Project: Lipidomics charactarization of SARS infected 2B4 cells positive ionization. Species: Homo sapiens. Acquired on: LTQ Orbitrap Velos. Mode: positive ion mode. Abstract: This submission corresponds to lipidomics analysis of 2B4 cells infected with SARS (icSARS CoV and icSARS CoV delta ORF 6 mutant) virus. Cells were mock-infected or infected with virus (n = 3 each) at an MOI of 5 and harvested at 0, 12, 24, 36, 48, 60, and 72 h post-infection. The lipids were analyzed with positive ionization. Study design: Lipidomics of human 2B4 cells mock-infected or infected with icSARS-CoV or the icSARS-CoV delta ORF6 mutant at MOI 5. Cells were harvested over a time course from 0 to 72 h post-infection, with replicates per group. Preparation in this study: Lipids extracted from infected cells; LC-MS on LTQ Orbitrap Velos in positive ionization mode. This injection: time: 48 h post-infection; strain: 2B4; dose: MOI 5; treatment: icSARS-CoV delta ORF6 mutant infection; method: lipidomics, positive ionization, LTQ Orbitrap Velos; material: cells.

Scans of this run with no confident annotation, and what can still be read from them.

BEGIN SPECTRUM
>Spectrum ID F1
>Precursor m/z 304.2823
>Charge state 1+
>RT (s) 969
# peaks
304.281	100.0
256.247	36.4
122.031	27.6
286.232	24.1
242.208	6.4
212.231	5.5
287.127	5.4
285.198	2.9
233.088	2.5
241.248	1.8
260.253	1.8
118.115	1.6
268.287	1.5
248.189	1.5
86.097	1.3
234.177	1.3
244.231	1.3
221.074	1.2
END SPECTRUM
Ion formula C17H38NO3+; adduct and structure open. A better scan would help confirm this.

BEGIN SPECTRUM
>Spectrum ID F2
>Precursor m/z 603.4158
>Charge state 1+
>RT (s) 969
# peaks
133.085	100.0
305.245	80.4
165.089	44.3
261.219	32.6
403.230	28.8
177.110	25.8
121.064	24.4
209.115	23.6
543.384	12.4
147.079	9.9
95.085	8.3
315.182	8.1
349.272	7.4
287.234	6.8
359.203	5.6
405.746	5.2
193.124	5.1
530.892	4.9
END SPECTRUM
Small ions: 133.085 C6H13O3+, 121.064 C8H9O+, 95.085 C7H11+. Possible markers: 133.085 (polyethylene glycol unit). Tentative formulas, best first: C31H59N2O9+ (89% of fragment height).

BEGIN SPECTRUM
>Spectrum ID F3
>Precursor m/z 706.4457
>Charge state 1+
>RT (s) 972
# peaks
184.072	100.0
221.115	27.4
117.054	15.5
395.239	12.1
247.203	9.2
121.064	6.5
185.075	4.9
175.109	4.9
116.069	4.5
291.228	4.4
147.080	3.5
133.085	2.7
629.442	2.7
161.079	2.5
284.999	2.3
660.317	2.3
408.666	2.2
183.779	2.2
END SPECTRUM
Small ions: 121.064 C8H9O+, 117.054 C5H9O3+.

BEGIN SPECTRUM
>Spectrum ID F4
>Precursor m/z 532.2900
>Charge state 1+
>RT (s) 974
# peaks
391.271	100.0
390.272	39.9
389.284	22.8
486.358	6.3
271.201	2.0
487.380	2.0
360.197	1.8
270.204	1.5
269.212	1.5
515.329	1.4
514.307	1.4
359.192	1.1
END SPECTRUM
Tentative composition C26H45NO8P+. What was isolated is the M+2 isotope of that ion.

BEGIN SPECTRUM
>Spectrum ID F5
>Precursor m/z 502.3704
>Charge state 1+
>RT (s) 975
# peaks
133.085	100.0
165.090	74.8 [C10H13O2+]
291.230	70.3
121.064	55.2 [C8H9O+]
361.270	46.4
247.204	38.5 [C17H27O+]
359.203	33.0 [C18H31O7+]
209.115	26.8 [C12H17O3+]
177.111	21.9
147.079	14.6 [C10H11O+]
203.178	10.5 [C15H23+]
119.085	7.6 [C9H11+]
271.151	7.1 [C14H23O5+]
149.095	6.4 [C10H13O+]
129.054	6.3 [C6H9O3+]
315.178	6.1 [C16H27O6+]
93.069	6.0 [C7H9+]
135.079	5.5 [C9H11O+]
END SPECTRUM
[M+NH4]+ of C27H48O7; a weak lead is CCCCCCCCCc1ccc(OCCOCCOCCOCCOCCOCCO)cc1 or something close to it. Class: Benzene and substituted derivatives. Confidence 0.51.
Chance of each structure for C27H48O7 [M+NH4]+: CCCCCCCCCc1ccc(OCCOCCOCCOCCOCCOCCO)cc1 (37%); CCCCCCC(C)(C)c1ccc(OCCOCCOCCOCCOCCOCCO)cc1 (29%); CCC(C)CCC(CC)c1ccc(OCCOCCOCCOCCOCCOCCO)cc1 (4%); not listed (30%)

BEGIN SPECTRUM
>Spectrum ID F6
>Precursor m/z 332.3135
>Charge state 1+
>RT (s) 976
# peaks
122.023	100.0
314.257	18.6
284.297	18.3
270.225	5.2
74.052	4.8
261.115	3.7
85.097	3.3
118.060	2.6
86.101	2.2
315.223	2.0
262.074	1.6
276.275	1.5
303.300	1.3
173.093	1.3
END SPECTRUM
Ion formula C19H42NO3+; adduct and structure open. A better scan would help confirm this.

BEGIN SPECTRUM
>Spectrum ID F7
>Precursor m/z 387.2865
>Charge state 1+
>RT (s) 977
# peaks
351.203	100.0
93.069	67.2 [C7H9+]
95.085	59.5 [C7H11+]
91.054	54.5 [C7H7+]
387.286	54.2 [C25H39O3+ (precursor)]
119.085	51.1 [C9H11+]
107.085	40.9 [C8H11+]
105.069	39.8 [C8H9+]
131.085	39.5 [C10H11+]
121.100	36.0 [C9H13+]
133.100	34.8 [C10H13+]
109.100	25.4 [C8H13+]
117.069	25.3 [C9H9+]
145.100	23.6 [C11H13+]
147.116	18.3 [C11H15+]
135.116	17.5 [C10H15+]
159.116	15.7 [C12H15+]
315.226	13.9
END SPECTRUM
Ion formula C25H39O3+; adduct and structure open. Confidence 0.99.

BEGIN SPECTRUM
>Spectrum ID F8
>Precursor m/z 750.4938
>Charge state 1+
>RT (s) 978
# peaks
117.054	100.0 [C5H9O3+ (piece *CCOCC(=O)OC)]
291.230	45.7 [C19H31O2+ (piece *CCOCCOc1ccc(CCCCCCCCC)cc1)]
247.204	38.3 [C17H27O+ (piece *CCOc1ccc(CCCCCCCCC)cc1)]
103.038	31.2 [C4H7O3+ (piece *COCC(=O)OC)]
161.079	17.0 [C7H13O4+ (piece *CCOCCOCC(=O)OC)]
165.090	13.2 [C10H13O2+]
121.064	12.7 [C8H9O+]
147.079	12.3 [C10H11O+]
133.085	11.3 [C6H13O3+]
261.219	7.3 [C18H29O+]
305.245	7.0 [C20H33O2+]
149.095	6.0 [C10H13O+]
184.072	5.6
387.286	4.6 [C25H39O3+]
273.219	4.4 [C19H29O+]
209.116	4.3 [C12H17O3+]
191.105	4.2 [C12H15O2+]
163.111	3.8
END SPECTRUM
[M+NH4]+ of C38H68O13, probably CCCCCCCCCc1ccc(OCCOCCOCCOCCOCCOCCOCCOCCOCCOCCOCC(=O)OC)cc1. Class: Phenol ethers. Confidence 0.72.
Chance of each structure for C38H68O13 [M+NH4]+: CCCCCCCCCc1ccc(OCCOCCOCCOCCOCCOCCOCCOCCOCCOCCOCC(=O)OC)cc1 (72%); CCCCCCCCCc1ccc(OCCOCCOCCOCCOCCOCCOCCOCCOCCOCCOCCC(=O)O)cc1 (5%); not listed (23%)

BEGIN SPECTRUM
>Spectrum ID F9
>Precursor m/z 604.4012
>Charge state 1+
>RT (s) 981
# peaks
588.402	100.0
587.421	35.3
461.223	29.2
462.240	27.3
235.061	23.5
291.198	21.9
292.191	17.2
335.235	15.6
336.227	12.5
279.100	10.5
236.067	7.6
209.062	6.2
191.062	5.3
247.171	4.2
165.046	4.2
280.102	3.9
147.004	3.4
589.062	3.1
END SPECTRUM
Tentative composition C31H58NO10+. A better scan would help confirm this. Some main peaks are unassigned, so the spectrum may be mixed.

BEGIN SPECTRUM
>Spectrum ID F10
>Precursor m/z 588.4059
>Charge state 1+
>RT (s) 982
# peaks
291.230	100.0 [C19H31O2+]
133.085	84.2
165.090	66.7 [C10H13O2+]
247.204	55.2 [C17H27O+]
359.203	51.4 [C18H31O7+]
121.064	38.9 [C8H9O+]
131.069	34.3 [C6H11O3+]
209.116	27.6 [C12H17O3+]
177.111	22.5
147.079	17.1 [C10H11O+]
485.344	11.5 [C27H49O7+]
588.405	9.3 [C31H58NO9+ (precursor)]
271.152	8.2 [C14H23O5+]
135.079	8.1 [C9H11O+]
335.255	7.9 [C21H35O3+]
315.177	7.8 [C16H27O6+]
149.095	5.8 [C10H13O+]
191.105	5.6 [C12H15O2+]
END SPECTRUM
Ion C31H58NO9+, likely [M+NH4]+ of C31H54O9; structure open. Confidence 0.78.
Chance of each structure for C31H54O9 [M+NH4]+: CCCCCCCCCc1ccc(OCCOCCOCCOCCOCCOCCOCCC(=O)OC)cc1 (48%); CCCCCCCCCc1ccc(OCCOCCOCCOCCOCCOCCOCCCC(=O)O)cc1 (15%); not listed (37%)

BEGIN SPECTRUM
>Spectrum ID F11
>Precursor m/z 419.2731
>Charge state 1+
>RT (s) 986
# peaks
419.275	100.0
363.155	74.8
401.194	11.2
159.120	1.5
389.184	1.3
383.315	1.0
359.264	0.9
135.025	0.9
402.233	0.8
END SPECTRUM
Ion formula C23H40NaO5+; adduct and structure open. This ion alone may not settle the call.

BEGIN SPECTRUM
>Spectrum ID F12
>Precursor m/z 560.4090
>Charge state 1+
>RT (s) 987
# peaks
103.038	100.0 [C4H7O3+]
133.085	43.0
165.090	38.0 [C10H13O2+]
121.064	27.8 [C8H9O+]
305.245	27.4 [C20H33O2+]
291.230	25.4 [C19H31O2+]
247.204	17.1 [C17H27O+]
261.219	17.0 [C18H29O+]
209.116	16.2 [C12H17O3+]
147.064	9.6 [C6H11O4+]
147.079	9.5 [C10H11O+]
177.111	9.0
403.229	6.2 [C20H35O8+]
235.116	3.8
163.110	2.8
191.105	2.7
149.095	2.6
315.178	2.2
END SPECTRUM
Tentative composition C30H58NO8+. Confidence 0.59.
Chance of each structure for C30H54O8 [M+NH4]+: CCCCCCCCCCc1ccc(OCCOCCOCCOCCOCCOCCOCCO)cc1 (in silico) (7%); CCCCCCCC(C)(C)c1ccc(OCCOCCOCCOCCOCCOCCOCCO)cc1 (in silico) (3%); not listed (90%)

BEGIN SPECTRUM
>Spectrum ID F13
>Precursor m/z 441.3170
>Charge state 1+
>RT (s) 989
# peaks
121.064	100.0 [C8H9O+]
133.085	77.3
165.090	71.2 [C10H13O2+]
247.204	38.3 [C17H27O+]
291.230	34.2 [C19H31O2+]
147.079	19.0 [C10H11O+]
209.116	18.4 [C12H17O3+]
315.177	16.1 [C16H27O6+]
149.095	11.6 [C10H13O+]
135.079	8.8 [C9H11O+]
177.111	7.7
93.069	4.6 [C7H9+]
227.126	4.1 [C12H19O4+]
271.152	3.7
163.110	3.3
119.085	3.0
405.329	2.9
367.197	2.8
END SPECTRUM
[M+H]+ of C25H44O6; a weak lead is CCCCCCCCCc1ccc(OCCOCCOCCOCCOCCO)cc1 or something close to it. Class: Phenol ethers. Confidence 0.52.
Chance of each structure for C25H44O6 [M+H]+: CCCCCCCCCc1ccc(OCCOCCOCCOCCOCCO)cc1 (11%); CCCCCCC(C)(C)c1ccc(OCCOCCOCCOCCOCCO)cc1 (9%); CCC(C)CCC(CC)c1ccc(OCCOCCOCCOCCOCCO)cc1 (4%); not listed (76%)

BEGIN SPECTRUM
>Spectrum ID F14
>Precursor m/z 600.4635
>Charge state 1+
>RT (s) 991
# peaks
133.085	100.0 [C6H13O3+]
177.111	23.2 [C8H17O4+]
117.090	11.1 [C6H13O2+]
184.072	6.1
97.100	4.7 [C7H13+]
131.069	4.2 [C6H11O3+]
111.116	4.1 [C8H15+]
257.245	4.1 [C16H33O2+]
221.137	3.0
270.277	2.9
99.116	2.5
489.234	2.3
169.194	2.2
554.255	2.1
301.272	1.8
135.101	1.8
113.132	1.7
185.076	1.7
END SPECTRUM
Likely Polidocanol, CCCCCCCCCCCCOCCOCCOCCOCCOCCOCCOCCOCCOCCO or a close isomer (C30H62O10, [M+NH4]+). Class: Organooxygen compounds. Confidence 0.90.
Chance of each structure for C30H62O10 [M+NH4]+: Polidocanol, CCCCCCCCCCCCOCCOCCOCCOCCOCCOCCOCCOCCOCCO (90%); not listed (10%)

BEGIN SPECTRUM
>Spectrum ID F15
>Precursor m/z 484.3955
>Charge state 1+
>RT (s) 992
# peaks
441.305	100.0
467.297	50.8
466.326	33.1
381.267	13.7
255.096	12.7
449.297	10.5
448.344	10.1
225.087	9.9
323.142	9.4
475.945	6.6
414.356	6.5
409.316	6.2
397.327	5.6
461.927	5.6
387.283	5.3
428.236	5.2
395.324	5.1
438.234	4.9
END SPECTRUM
Tentative composition C28H54NO5+. A better scan would help confirm this. Some main peaks are unassigned, so the spectrum may be mixed.

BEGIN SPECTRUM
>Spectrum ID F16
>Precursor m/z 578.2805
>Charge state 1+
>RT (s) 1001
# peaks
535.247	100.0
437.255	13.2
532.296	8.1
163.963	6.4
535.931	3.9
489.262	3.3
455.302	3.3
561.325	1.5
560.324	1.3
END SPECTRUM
Ion formula C28H46NNaO8P+; adduct and structure open. A better scan would help confirm this.

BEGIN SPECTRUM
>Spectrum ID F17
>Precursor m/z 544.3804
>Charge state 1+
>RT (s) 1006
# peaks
441.297	100.0 [C28H41O4+]
315.140	32.8 [C15H23O7+]
527.334	26.6
401.186	14.1
291.174	9.5
526.349	9.3
184.003	6.9
333.140	5.0
335.237	5.0
441.915	3.7
219.049	3.5
509.305	3.3
421.295	3.1
377.223	2.2
404.216	2.1
403.276	2.1
209.041	2.0
271.058	1.7
END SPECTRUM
Tentative composition C29H54NO8+. A better scan would help confirm this. Confidence 0.69.
Chance of each structure for C29H50O8 [M+NH4]+: CCCCCCCCCc1ccc(OCCOCCOCCOCCOCCOCCC(=O)OC)cc1 (24%); CCCCCCCCCc1ccc(OCCOCCOCCOCCOCCOCCCC(=O)O)cc1 (3%); not listed (73%)

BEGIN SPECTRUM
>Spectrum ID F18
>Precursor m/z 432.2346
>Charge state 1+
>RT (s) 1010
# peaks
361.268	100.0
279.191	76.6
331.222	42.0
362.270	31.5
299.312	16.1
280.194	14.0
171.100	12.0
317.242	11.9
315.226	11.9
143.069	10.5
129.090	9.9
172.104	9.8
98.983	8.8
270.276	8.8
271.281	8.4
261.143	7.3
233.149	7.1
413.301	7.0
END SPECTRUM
Tentative composition C24H34NO6+. A better scan would help confirm this.

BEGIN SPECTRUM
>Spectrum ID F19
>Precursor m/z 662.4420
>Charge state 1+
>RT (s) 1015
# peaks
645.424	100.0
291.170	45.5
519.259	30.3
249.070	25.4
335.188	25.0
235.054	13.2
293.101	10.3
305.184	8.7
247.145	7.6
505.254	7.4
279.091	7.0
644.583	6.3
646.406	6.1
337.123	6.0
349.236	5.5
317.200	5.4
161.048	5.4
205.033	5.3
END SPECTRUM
Ion formula C34H64NO11+; adduct and structure open. A better scan would help confirm this.

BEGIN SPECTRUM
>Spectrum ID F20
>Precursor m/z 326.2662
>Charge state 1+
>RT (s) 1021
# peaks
183.100	100.0 [C10H15O3+]
121.064	49.7 [C8H9O+]
270.117	35.9
165.090	33.6 [C10H13O2+]
326.271	22.8
135.079	18.4 [C9H11O+]
270.172	15.2
308.206	15.2
233.034	12.1
241.214	11.9 [C15H29O2+]
95.049	11.0 [C6H7O+]
214.141	9.1 [C11H20NO3+]
269.114	8.4
153.069	8.1
136.083	6.7
257.068	6.0
177.068	5.0
97.101	4.8 [C7H13+]
END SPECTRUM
Tentative composition C19H36NO3+. Confidence 0.57.
Chance of each structure for C19H32O3 [M+NH4]+: 2-[2-(4-nonylphenoxy)ethoxy]ethanol, CCCCCCCCCc1ccc(OCCOCCO)cc1 (28%); not listed (72%)

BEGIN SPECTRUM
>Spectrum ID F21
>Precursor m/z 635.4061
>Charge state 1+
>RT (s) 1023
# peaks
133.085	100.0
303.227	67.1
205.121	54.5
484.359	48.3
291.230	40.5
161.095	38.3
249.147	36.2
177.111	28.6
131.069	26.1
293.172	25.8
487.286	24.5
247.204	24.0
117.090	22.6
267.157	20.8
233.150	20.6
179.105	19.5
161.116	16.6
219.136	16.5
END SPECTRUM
Small ions: 161.116 C8H17O3+, 133.085 C6H13O3+, 131.069 C6H11O3+, 117.090 C6H13O2+. Possible markers: 133.085 (polyethylene glycol unit).

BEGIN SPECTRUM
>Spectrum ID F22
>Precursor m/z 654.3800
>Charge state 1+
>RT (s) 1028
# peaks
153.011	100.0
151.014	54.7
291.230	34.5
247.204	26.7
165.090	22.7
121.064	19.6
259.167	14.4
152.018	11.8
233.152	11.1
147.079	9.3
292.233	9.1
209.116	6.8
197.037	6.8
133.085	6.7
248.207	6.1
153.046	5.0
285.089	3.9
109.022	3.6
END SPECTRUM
Small ions: 133.085 C6H13O3+, 121.064 C8H9O+.

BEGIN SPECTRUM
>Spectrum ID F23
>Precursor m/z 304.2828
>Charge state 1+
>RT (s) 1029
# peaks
304.282	100.0 [C17H38NO3+ (precursor)]
256.262	39.9 [C16H34NO+]
122.080	16.0 [C4H12NO3+]
286.272	3.5 [C17H36NO2+]
118.085	3.5 [C5H12NO2+]
212.236	1.8 [C14H30N+]
91.054	1.1
242.246	0.6
104.070	0.6
233.149	0.6
END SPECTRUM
[M+H]+ of C17H37NO3; a weak lead is N,N-bis(2-hydroxyethyl)tridecan-1-amine oxide, CCCCCCCCCCCCC[N+]([O-])(CCO)CCO or something close to it. Class: Organonitrogen compounds. Confidence 0.52.
Chance of each structure for C17H37NO3 [M+H]+: N,N-bis(2-hydroxyethyl)tridecan-1-amine oxide, CCCCCCCCCCCCC[N+]([O-])(CCO)CCO (39%); not listed (61%)

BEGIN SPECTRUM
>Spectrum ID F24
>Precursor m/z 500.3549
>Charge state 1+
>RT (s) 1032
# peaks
271.152	100.0 [C14H23O5+]
165.090	57.6 [C10H13O2+]
291.230	46.0 [C19H31O2+]
121.064	39.2 [C8H9O+]
247.204	30.9 [C17H27O+]
133.085	30.6
209.116	21.0 [C12H17O3+]
131.069	17.3 [C6H11O3+]
147.079	10.6 [C10H11O+]
177.111	6.5
315.178	6.3 [C16H27O6+]
359.254	5.3
191.141	5.2 [C13H19O+]
183.100	5.1 [C10H15O3+]
104.070	4.1
227.126	3.9
397.291	3.9
307.225	3.8
END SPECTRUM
[M+NH4]+ of C27H46O7; a weak lead is CCCCCCCCCc1ccc(OCCOCCOCCOCCOCCC(=O)OC)cc1 or something close to it. Confidence 0.52.
Chance of each structure for C27H46O7 [M+NH4]+: CCCCCCCCCc1ccc(OCCOCCOCCOCCOCCC(=O)OC)cc1 (41%); CCCCCCCCCc1ccc(OCCOCCOCCOCCOCCCC(=O)O)cc1 (4%); not listed (55%)

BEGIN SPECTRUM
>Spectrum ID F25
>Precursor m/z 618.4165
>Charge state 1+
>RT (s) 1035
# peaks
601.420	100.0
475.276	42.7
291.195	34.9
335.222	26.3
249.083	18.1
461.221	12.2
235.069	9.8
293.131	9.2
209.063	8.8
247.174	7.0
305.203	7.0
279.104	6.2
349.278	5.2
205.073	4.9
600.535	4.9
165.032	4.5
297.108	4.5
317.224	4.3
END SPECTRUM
Tentative composition C32H60NO10+. A better scan would help confirm this.
